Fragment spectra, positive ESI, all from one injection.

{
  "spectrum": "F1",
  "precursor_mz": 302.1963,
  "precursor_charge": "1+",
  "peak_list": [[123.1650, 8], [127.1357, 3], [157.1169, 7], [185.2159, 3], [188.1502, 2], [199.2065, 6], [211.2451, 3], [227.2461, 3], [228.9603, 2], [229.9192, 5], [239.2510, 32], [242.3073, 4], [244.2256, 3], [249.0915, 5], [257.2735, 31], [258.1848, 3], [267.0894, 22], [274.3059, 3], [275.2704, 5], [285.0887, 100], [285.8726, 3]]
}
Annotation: Tentative composition C15H28NO5+. This scan alone may not settle the call. Much of the strong signal is not assigned to this ion. It comes off at 329 s.

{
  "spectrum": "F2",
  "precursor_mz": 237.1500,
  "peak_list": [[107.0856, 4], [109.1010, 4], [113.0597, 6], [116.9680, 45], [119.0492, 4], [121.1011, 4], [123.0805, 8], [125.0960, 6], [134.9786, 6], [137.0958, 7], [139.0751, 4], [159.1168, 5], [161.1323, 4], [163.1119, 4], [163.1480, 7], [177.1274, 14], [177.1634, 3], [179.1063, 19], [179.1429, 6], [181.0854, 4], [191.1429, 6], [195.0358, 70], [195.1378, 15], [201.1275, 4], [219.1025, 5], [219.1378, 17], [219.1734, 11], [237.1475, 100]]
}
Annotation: Tentative composition C14H21O3+. It comes off at 348 s.

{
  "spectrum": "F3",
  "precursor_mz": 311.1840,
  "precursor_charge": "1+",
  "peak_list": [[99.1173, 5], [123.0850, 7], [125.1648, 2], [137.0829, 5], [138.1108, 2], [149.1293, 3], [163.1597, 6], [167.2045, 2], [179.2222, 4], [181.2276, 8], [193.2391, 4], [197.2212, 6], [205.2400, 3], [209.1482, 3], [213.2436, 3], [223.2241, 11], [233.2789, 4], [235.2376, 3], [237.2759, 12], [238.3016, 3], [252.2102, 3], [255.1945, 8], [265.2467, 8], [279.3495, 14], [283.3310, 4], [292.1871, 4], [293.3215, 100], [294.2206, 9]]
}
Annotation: Tentative composition C17H27O5+. This scan alone may not settle the call. Much of the strong signal is not assigned to this ion. It comes off at 351 s.

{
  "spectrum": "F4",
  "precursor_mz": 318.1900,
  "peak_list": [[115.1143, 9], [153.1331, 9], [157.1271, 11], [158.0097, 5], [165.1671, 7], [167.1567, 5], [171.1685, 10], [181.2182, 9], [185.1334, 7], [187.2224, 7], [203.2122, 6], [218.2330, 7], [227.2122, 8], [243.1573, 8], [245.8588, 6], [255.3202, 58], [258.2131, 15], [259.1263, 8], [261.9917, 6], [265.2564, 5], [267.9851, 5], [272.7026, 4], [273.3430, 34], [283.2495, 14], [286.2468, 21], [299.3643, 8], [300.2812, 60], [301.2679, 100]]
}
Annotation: Tentative composition C15H28NO6+. This scan alone may not settle the call. It comes off at 350 s.

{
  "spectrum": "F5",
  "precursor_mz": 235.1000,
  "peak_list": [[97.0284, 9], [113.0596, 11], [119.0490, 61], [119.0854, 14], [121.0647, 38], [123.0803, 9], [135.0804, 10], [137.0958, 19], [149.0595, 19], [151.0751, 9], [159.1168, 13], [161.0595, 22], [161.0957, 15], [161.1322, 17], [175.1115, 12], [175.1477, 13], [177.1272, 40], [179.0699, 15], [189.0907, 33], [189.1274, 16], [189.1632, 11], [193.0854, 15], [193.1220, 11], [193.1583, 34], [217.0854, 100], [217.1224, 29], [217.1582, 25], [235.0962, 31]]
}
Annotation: By mass alone: 159.1168 C12H15+, 119.0854 C9H11+. It comes off at 354 s.

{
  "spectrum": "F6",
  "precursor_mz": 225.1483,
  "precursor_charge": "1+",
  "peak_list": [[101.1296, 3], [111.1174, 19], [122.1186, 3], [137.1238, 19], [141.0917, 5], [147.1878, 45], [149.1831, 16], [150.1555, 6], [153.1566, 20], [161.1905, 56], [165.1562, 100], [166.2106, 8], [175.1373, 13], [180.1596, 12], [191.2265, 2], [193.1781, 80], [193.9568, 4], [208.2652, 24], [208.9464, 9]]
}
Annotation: By mass alone: 141.0917 C8H13O2+, 111.1174 C8H15+. It comes off at 323 s.

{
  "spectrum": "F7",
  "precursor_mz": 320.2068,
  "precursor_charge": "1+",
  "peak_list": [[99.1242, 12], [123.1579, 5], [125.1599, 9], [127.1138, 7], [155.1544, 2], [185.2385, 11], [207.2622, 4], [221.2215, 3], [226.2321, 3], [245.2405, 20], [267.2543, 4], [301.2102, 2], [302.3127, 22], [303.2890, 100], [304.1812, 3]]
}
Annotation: Composition C15H30NO6+; not identified further. This scan alone may not settle the call. Much of the strong signal is not assigned to this ion. It comes off at 324 s.

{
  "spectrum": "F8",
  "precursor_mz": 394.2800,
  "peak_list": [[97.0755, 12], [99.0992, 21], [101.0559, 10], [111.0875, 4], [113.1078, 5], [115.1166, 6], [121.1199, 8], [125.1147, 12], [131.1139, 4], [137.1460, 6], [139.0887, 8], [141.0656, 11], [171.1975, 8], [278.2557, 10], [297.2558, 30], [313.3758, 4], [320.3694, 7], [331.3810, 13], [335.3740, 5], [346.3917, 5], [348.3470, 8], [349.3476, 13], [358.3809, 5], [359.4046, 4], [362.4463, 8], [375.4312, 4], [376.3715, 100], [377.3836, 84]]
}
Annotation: By mass alone: 141.0656 C6H9N2O2+, 113.1078 C6H13N2+, 97.0755 C5H9N2+. It comes off at 353 s.

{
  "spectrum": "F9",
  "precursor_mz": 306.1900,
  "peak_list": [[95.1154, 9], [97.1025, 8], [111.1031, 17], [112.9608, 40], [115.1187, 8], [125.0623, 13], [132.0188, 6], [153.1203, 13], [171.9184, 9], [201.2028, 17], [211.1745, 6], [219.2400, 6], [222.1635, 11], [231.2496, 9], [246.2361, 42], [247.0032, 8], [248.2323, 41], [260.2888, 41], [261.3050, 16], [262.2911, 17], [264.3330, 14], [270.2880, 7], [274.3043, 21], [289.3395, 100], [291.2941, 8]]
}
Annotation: Tentative composition C14H28NO6+. Another ion of the same compound would help confirm this. It comes off at 334 s.

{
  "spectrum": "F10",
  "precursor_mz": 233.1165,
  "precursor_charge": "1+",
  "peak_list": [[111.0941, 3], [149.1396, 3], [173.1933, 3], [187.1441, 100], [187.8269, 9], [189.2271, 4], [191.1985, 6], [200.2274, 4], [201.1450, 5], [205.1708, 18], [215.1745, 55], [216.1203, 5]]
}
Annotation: Composition C14H17O3+; not identified further. This scan alone may not settle the call. Much of the strong signal is not assigned to this ion. It comes off at 351 s.

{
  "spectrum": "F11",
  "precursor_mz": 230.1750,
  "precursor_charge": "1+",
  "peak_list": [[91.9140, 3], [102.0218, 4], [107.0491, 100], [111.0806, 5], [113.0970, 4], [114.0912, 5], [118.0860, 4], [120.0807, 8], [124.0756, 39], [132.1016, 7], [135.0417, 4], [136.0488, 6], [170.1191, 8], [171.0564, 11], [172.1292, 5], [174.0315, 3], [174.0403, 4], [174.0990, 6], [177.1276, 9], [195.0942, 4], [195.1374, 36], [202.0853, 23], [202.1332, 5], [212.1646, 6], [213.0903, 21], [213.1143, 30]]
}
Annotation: Tentative composition C12H24NO3+. The call may need more than this one scan. (p = 0.72). It comes off at 344 s.
Fragment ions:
  m/z 107.0491 C7H7O+
  m/z 111.0806 C7H11O+
  m/z 113.0970 C7H13O+
  m/z 114.0912 C6H12NO+
  m/z 118.0860 C5H12NO2+
  m/z 120.0807 C8H10N+
  m/z 124.0756 C7H10NO+
  m/z 132.1016 C6H14NO2+ (C6H10O lost)
  m/z 177.1276 C12H17O+ (2 H2O + NH3 lost)
  m/z 195.1374 C12H19O2+ (H2O + NH3 lost)
  m/z 212.1646 C12H22NO2+ (H2O lost)

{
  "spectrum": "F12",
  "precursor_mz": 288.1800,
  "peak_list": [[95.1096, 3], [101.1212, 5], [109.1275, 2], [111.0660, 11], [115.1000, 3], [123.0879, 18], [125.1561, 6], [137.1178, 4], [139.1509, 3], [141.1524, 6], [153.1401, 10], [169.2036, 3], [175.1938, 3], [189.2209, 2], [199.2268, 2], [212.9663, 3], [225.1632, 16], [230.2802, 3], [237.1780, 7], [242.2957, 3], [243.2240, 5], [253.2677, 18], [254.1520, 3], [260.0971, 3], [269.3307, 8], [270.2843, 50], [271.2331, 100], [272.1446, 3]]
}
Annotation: Composition C14H26NO5+; not identified further. This scan alone may not settle the call. Much of the strong signal is not assigned to this ion. It comes off at 331 s.

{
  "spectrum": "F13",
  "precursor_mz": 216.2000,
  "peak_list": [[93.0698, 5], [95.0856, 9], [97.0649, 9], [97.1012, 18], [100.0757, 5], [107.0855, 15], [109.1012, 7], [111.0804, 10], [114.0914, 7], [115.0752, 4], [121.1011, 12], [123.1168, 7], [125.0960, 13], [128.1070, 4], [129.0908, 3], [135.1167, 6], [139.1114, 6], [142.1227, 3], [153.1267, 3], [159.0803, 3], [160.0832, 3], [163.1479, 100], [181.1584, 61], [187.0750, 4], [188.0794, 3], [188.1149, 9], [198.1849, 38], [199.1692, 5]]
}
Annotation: Unassigned. It comes off at 343 s.

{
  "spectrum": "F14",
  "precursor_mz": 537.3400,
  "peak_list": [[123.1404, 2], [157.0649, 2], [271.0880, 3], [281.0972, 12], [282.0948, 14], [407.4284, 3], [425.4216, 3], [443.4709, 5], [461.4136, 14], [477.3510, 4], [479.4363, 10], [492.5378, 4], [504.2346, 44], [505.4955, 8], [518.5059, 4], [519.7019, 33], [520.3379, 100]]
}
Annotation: Reads as siloxane background ion. This scan alone may not settle the call. (p = 0.93). It comes off at 334 s.

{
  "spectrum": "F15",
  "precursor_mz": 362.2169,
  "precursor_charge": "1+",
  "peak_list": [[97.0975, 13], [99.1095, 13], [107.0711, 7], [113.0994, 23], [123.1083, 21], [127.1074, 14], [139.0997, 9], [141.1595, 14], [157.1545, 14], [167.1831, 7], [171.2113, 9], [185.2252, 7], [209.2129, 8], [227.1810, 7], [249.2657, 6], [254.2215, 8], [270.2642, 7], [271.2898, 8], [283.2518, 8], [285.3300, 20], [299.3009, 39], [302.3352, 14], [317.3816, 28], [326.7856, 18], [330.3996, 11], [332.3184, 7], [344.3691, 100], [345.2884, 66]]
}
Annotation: Tentative composition C17H32NO7+. This scan alone may not settle the call. Much of the strong signal is not assigned to this ion. It comes off at 353 s.

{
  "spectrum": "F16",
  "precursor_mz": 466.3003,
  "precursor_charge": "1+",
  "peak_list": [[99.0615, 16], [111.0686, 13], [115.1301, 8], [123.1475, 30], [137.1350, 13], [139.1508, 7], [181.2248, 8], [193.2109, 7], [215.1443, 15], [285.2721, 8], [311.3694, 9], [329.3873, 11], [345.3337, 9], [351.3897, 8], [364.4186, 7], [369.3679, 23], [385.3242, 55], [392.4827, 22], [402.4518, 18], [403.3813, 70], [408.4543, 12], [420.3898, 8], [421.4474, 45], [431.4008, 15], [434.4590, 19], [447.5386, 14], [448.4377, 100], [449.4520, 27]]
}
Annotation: Tentative composition C22H44NO9+. This scan alone may not settle the call. Much of the strong signal is not assigned to this ion. It comes off at 316 s.

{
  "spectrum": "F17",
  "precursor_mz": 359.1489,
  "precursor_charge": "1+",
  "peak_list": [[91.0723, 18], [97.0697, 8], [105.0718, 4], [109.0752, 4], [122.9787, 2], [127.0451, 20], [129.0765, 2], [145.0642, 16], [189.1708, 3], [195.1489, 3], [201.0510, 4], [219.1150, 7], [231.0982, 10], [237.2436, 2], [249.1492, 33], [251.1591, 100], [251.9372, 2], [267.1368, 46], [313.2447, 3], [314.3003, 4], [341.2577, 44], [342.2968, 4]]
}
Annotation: Tentative composition C20H23O6+. Much of the strong signal is not assigned to this ion. It comes off at 332 s.

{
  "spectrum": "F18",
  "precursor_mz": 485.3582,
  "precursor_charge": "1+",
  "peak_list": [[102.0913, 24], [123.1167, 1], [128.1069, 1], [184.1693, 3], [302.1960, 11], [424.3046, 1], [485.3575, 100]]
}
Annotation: Likely CC1(C)CC(OC(=O)CCC(=O)OC2CC(C)(C)N(CCO)C(C)(C)C2)CC(C)(C)N1CCO (C26H48N2O6, [M+H]+). Likely class: Piperidines. (p = 0.72). It comes off at 328 s.
Fragment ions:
  m/z 102.0913 C5H12NO+
  m/z 123.1167 C9H15+
  m/z 128.1069 C7H14NO+
  m/z 184.1693 C11H22NO+ (piece *C1CC(C)(C)N(CCO)C(C)(C)C1)
  m/z 302.1960 C15H28NO5+ (piece *OC(=O)CCC(=O)OC1CC(C)(C)N(CCO)C(C)(C)C1)
  m/z 485.3575 C26H49N2O6+ precursor
Possible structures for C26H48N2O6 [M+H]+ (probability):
  CC1(C)CC(OC(=O)CCC(=O)OC2CC(C)(C)N(CCO)C(C)(C)C2)CC(C)(C)N1CCO 0.72
  CCON1C(C)(C)CC(OC(=O)CCC(=O)OC2CC(C)(C)N(OCC)C(C)(C)C2)CC1(C)C 0.04
  other 0.24

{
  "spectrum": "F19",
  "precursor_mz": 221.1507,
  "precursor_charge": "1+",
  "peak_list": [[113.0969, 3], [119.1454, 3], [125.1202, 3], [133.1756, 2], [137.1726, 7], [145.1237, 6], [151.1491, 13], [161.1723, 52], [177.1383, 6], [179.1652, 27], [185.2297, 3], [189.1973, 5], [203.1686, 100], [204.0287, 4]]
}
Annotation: Tentative composition C12H22NaO2+. This scan alone may not settle the call. Much of the strong signal is not assigned to this ion. It comes off at 315 s.

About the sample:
Species: Homo sapiens
Acquired on: LTQ Orbitrap Velos
This injection: treatment: mock infection; time: 48 h; material: primary human airway epithelial cells; method: lipidomics LC-MS/MS positive mode, HSS T3 column, LTQ Orbitrap Velos
Title: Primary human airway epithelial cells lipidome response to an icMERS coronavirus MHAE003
